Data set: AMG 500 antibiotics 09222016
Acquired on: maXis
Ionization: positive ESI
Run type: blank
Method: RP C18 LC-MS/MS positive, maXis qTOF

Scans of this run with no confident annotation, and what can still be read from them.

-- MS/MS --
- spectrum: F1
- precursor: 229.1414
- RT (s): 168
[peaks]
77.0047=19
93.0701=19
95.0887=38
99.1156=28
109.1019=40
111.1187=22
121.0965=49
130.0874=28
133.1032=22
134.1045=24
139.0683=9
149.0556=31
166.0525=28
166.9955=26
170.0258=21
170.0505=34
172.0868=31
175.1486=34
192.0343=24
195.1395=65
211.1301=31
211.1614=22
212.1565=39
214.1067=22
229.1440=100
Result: Losses from the precursor: H2O to 211.1301. Small ions: 121.0965 C4H13N2O2+. No confident formula. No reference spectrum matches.

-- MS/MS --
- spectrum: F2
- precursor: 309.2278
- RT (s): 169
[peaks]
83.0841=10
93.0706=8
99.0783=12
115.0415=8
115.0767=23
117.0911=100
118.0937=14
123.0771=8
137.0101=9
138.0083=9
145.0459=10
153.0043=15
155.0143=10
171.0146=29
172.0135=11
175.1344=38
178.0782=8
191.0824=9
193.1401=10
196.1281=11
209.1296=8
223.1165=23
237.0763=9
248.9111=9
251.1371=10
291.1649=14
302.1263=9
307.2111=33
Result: Ion formula probably C15H33O6+.

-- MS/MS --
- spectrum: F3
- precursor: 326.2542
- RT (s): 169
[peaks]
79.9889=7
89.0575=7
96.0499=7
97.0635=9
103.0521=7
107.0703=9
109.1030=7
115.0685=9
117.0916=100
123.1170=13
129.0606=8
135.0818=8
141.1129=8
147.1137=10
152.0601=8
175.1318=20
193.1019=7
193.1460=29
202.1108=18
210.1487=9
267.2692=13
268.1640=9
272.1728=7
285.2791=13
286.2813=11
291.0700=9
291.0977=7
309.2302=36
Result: Ion formula probably C15H36NO6+. Confidence 0.58.
Annotated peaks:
107.0703 = C4H11O3+
117.0916 = C6H13O2+
123.1170 = C9H15+
175.1318 = C9H19O3+
193.1460 = C12H19NO+•
210.1487 = C12H20NO2+
